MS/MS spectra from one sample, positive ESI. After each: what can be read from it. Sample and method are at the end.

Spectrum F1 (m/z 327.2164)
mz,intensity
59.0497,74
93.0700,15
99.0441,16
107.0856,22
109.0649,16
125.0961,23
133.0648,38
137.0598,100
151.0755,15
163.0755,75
Ion C18H31O5+, likely [M+H]+ of C18H30O5; structure open. Estimated probability 0.81. RT 175 s.
Peak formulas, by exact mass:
59.0497: C3H7O+
93.0700: C7H9+
99.0441: C5H7O2+
107.0856: C8H11+
109.0649: C7H9O+
133.0648: C9H9O+
137.0598: C8H9O2+
151.0755: C9H11O2+
163.0755: C10H11O2+

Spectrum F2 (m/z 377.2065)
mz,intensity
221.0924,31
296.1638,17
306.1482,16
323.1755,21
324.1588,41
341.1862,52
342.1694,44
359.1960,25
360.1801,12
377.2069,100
Best ion formula, uncertain: C20H29N2O5+. Estimated probability 0.80. RT 175 s.
Peak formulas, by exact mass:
221.0924: C11H13N2O3+
296.1638: C19H22NO2+
306.1482: C20H20NO2+
323.1755: C20H23N2O2+
324.1588: C20H22NO3+
341.1862: C20H25N2O3+
342.1694: C20H24NO4+
359.1960: C20H27N2O4+
360.1801: C20H26NO5+
377.2069: C20H29N2O5+ (precursor)

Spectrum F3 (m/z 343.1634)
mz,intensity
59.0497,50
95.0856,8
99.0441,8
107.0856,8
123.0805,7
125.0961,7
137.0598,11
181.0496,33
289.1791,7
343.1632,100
Ion C17H24N2NaO4+, likely [M+Na]+ of C17H24N2O4; structure open. This ion alone may not settle the call. Estimated probability 0.81. RT 187 s.
Peak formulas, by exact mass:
59.0497: C3H7O+
95.0856: C7H11+
99.0441: C5H7O2+
107.0856: C8H11+
137.0598: C8H9O2+
181.0496: C9H9O4+
343.1632: C17H24N2NaO4+ (precursor)

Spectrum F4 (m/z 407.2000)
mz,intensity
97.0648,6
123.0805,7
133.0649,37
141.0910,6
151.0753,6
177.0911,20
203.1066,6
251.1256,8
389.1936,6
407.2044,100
Fragments with one fitting formula: 141.0910 C8H13O2+, 97.0648 C6H9O+. RT 174 s.

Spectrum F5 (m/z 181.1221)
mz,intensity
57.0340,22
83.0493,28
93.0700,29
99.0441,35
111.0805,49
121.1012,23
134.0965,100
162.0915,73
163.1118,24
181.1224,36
The ion is C11H17O2+. Estimated probability 1.00. RT 180 s.
Peak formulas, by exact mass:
57.0340: C3H5O+
83.0493: C5H7O+
93.0700: C7H9+
99.0441: C5H7O2+
111.0805: C7H11O+
163.1118: C11H15O+
181.1224: C11H17O2+ (precursor)

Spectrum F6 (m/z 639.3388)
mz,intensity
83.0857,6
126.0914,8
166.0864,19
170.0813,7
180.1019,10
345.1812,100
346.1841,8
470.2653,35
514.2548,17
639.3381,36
Ion C34H47N4O8+, likely [M+H]+ of C34H46N4O8; structure open. Likely class: Tetrapyrroles and derivatives. Estimated probability 0.89. RT 185 s.
Peak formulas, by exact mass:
83.0857: C6H11+
126.0914: C7H12NO+
166.0864: C9H12NO2+
170.0813: C8H12NO3+
180.1019: C10H14NO2+
345.1812: C19H25N2O4+
470.2653: C26H36N3O5+
514.2548: C27H36N3O7+
639.3381: C34H47N4O8+ (precursor)

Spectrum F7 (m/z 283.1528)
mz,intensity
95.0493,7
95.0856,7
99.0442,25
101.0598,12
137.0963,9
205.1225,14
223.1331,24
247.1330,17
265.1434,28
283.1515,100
Precursor loses H2O to 265.1434, 2 H2O to 247.1330, C2H4O2 to 223.1331, C6H10O4 to 137.0963. Fragments with one fitting formula: 137.0963 C9H13O+, 101.0598 C5H9O2+, 99.0442 C5H7O2+, 95.0856 C7H11+, 95.0493 C6H7O+. RT 179 s.

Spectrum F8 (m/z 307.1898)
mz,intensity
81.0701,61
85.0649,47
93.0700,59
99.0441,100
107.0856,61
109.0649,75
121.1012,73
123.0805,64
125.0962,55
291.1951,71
Best ion formula, uncertain: C18H27O4+. This scan alone may not settle the call. Estimated probability 0.85. RT 184 s.
Peak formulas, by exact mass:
81.0701: C6H9+
85.0649: C5H9O+
93.0700: C7H9+
99.0441: C5H7O2+
107.0856: C8H11+
109.0649: C7H9O+

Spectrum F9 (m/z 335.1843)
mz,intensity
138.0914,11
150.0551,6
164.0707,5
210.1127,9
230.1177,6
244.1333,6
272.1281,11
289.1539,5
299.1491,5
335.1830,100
Best ion formula, uncertain: C17H28NaO5+. This ion alone may not settle the call. RT 178 s.

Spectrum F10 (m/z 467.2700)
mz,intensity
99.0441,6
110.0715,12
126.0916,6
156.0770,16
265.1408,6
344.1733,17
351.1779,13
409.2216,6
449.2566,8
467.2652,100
Fragments with one fitting formula: 126.0916 C7H12NO+, 99.0441 C5H7O2+. RT 183 s.

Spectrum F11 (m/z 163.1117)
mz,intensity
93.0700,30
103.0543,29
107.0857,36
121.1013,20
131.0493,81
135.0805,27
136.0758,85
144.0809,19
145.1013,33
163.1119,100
The ion is C11H15O+. Estimated probability 1.00. RT 172 s.
Peak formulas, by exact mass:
93.0700: C7H9+
103.0543: C8H7+
107.0857: C8H11+
135.0805: C9H11O+
145.1013: C11H13+
163.1119: C11H15O+ (precursor)
Chance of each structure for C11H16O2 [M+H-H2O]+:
Dihydroactinidiolide, CC1(C)CCCC2(C)OC(=O)C=C12, p=0.04
3-hydroxy-3,7-dimethyl-2,3a,4,7a-tetrahydro-1H-inden-5-one, CC1=CC(=O)CC2C1CCC2(C)O, p=0.04
CCC(O)C=CC=CC=CC(C)=O (in silico), p=0.03
something else, p=0.89

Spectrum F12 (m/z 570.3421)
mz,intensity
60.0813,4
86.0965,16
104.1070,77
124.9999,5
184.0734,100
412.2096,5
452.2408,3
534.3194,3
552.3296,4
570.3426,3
Tentatively the lipid LPC 18:1;O3 (C26H52NO10P, [M+H]+). Estimated probability 0.95. RT 190 s.
Peak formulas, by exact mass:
60.0813: C3H10N+
86.0965: C5H12N+
104.1070: C5H14NO+
124.9999: C2H6O4P+
184.0734: C5H15NO4P+
412.2096: C17H35NO8P+
552.3296: C26H51NO9P+
570.3426: C26H53NO10P+ (precursor)

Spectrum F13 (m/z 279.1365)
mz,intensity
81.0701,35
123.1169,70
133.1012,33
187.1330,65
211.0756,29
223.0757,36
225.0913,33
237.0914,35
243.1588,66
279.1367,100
Fragments with one fitting formula: 123.1169 C9H15+, 81.0701 C6H9+. RT 178 s.

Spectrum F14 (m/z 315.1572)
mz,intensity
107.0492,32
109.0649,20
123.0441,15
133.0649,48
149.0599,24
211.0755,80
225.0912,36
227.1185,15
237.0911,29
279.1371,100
Tentatively Oc1ccc2cc1Oc1ccc(cc1)CCC(O)CC(O)CC2 or a related isomer (C19H22O4, [M+H]+). Estimated probability 0.50. RT 186 s.
Peak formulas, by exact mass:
107.0492: C7H7O+
109.0649: C7H9O+
123.0441: C7H7O2+
133.0649: C9H9O+
149.0599: C9H9O2+
211.0755: C14H11O2+
225.0912: C15H13O2+
237.0911: C16H13O2+
279.1371: C19H19O2+
Chance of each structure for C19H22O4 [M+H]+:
Oc1ccc2cc1Oc1ccc(cc1)CCC(O)CC(O)CC2, p=0.19
Oc1ccc2cc1Oc1ccc(cc1)C(O)CC(O)CCCC2, p=0.03
something else, p=0.78

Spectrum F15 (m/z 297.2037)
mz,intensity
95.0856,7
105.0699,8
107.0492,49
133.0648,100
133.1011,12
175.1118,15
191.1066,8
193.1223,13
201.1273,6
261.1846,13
Best ion formula, uncertain: C17H29O4+. Estimated probability 0.75. RT 173 s.
Peak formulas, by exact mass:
95.0856: C7H11+
105.0699: C8H9+
107.0492: C7H7O+
133.0648: C9H9O+
193.1223: C12H17O2+
201.1273: C14H17O+
261.1846: C17H25O2+

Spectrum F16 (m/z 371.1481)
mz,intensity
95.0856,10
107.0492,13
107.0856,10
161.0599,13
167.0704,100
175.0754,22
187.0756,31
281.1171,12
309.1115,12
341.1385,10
Likely calcium adduct ion: CaC13H28N2O6Na+. Estimated probability 0.51. RT 182 s.

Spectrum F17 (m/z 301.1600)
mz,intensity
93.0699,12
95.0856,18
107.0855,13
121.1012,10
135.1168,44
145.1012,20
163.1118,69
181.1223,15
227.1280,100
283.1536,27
Fragments with one fitting formula: 163.1118 C11H15O+, 135.1168 C10H15+, 107.0855 C8H11+, 95.0856 C7H11+, 93.0699 C7H9+. RT 186 s.

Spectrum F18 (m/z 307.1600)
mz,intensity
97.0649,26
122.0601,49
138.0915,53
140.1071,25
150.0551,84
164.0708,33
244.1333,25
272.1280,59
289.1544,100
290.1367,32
Fragments with one fitting formula: 140.1071 C8H14NO+, 138.0915 C8H12NO+, 122.0601 C7H8NO+, 97.0649 C6H9O+. RT 177 s.

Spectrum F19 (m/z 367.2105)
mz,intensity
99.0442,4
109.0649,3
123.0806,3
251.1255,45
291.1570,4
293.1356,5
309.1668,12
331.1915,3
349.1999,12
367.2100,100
Likely magnesium adduct ion: MgC16H36O5Cl+. Estimated probability 0.67. RT 175 s.

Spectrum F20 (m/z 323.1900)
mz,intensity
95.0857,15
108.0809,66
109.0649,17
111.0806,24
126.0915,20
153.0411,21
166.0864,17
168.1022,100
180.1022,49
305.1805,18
Precursor loses H2O to 305.1805. Fragments with one fitting formula: 126.0915 C7H12NO+, 111.0806 C7H11O+, 109.0649 C7H9O+, 108.0809 C7H10N+, 95.0857 C7H11+. RT 177 s.

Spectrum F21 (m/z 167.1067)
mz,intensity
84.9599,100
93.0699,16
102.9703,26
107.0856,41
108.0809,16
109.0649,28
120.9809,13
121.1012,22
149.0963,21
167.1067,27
Ion C10H15O2+, likely [M+H]+ of C10H14O2; structure open. RT 171 s.

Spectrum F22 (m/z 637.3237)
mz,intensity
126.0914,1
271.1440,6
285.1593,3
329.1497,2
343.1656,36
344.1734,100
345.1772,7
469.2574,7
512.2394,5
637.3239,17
Best ion formula, uncertain: C34H45N4O8+. This ion alone may not settle the call. Estimated probability 0.70. RT 181 s.
Peak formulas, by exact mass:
271.1440: C16H19N2O2+
343.1656: C19H23N2O4+
344.1734: C19H24N2O4+•
512.2394: C27H34N3O7+
637.3239: C34H45N4O8+ (precursor)

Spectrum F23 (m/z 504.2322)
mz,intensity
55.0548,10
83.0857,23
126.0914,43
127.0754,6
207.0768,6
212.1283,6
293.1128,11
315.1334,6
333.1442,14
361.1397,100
Fragments with one fitting formula: 127.0754 C7H11O2+, 126.0914 C7H12NO+, 83.0857 C6H11+, 55.0548 C4H7+. RT 188 s.

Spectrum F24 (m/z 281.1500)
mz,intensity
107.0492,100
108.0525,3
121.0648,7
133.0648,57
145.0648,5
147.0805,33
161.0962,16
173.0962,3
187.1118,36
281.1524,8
Fragments with one fitting formula: 121.0648 C8H9O+, 107.0492 C7H7O+. RT 189 s.

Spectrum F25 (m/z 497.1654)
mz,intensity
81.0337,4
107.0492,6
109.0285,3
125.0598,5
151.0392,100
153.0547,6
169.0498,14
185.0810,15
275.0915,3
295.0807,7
Tentatively COc1cc(C(=O)OCC2OC(Oc3cc(OC)c(OC)c(OC)c3)C(O)C(O)C2O)ccc1O or a related isomer (C23H28O12, [M+H]+). Likely class: Tannins. Estimated probability 0.53. RT 177 s.
Peak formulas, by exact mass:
107.0492: C7H7O+
125.0598: C7H9O2+
151.0392: C8H7O3+
153.0547: C8H9O3+
169.0498: C8H9O4+
185.0810: C9H13O4+
295.0807: C14H15O7+
Chance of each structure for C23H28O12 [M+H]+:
COc1cc(C(=O)OCC2OC(Oc3cc(OC)c(OC)c(OC)c3)C(O)C(O)C2O)ccc1O, p=0.53
something else, p=0.47

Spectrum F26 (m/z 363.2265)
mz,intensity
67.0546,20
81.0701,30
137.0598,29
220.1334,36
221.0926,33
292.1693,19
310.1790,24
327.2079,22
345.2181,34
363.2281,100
Formula candidates: C20H31N2O4+, score 0.82. If right, neutral C20H30N2O4, [M+H]+. If C20H31N2O4+: fragment formulas: 345.2181 C20H29N2O3+, 327.2079 C20H27N2O2+, 310.1790 C20H24NO2+, 292.1693 C20H22NO+, 221.0926 C11H13N2O3+, 220.1334 C13H18NO2+, 137.0598 C8H9O2+, 81.0701 C6H9+, 67.0546 C5H7+. RT 172 s.

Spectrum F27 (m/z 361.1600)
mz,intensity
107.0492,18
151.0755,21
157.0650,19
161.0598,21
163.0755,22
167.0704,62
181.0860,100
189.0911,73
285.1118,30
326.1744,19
Likely calcium adduct ion: CaC15H31NO4S+. Estimated probability 0.52. RT 179 s.

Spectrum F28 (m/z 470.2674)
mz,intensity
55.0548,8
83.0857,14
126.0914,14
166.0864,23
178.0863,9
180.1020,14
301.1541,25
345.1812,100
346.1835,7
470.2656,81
Fragments with one fitting formula: 126.0914 C7H12NO+, 83.0857 C6H11+, 55.0548 C4H7+. RT 185 s.

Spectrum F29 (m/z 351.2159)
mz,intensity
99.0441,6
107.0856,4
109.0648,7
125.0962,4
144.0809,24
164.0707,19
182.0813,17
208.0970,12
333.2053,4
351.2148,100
The ion is C20H31O5+. This scan alone may not settle the call. RT 185 s.

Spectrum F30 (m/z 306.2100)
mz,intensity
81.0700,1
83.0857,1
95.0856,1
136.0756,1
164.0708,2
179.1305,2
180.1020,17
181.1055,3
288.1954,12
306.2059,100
Fragments with one fitting formula: 95.0856 C7H11+, 83.0857 C6H11+, 81.0700 C6H9+. RT 188 s.

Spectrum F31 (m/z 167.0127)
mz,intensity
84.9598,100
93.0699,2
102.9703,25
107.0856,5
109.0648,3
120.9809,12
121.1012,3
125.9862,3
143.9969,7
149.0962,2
Reads as inorganic or metal-containing ion. Estimated probability 0.80. RT 187 s.

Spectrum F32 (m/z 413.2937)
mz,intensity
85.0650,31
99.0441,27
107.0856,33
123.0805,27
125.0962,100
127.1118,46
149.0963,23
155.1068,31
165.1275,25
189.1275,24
Fragments with one fitting formula: 165.1275 C11H17O+, 155.1068 C9H15O2+, 149.0963 C10H13O+, 127.1118 C8H15O+, 107.0856 C8H11+, 99.0441 C5H7O2+, 85.0650 C5H9O+. RT 182 s.

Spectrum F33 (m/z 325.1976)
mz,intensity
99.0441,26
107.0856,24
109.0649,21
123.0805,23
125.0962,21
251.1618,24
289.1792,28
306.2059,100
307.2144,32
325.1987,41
Fragments with one fitting formula: 109.0649 C7H9O+, 107.0856 C8H11+, 99.0441 C5H7O2+. RT 188 s.

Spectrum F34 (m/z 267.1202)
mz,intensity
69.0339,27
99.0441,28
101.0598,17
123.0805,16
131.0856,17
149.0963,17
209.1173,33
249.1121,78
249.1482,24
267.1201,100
Best ion formula, uncertain: C12H20NaO5+. Estimated probability 0.63. RT 173 s.
Peak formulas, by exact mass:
69.0339: C4H5O+
99.0441: C5H7O2+
101.0598: C5H9O2+
131.0856: C10H11+
149.0963: C10H13O+
209.1173: C12H17O3+
267.1201: C12H20NaO5+ (precursor)

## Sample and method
Sample origin: Homo sapiens
Instrument: Q Exactive
Sample: clinical group: healthy; method: C18 positive ESI, Q Exactive; extract: ethanol-water (9:1); material: feces
Study: Amerindians UrbanizationGradient
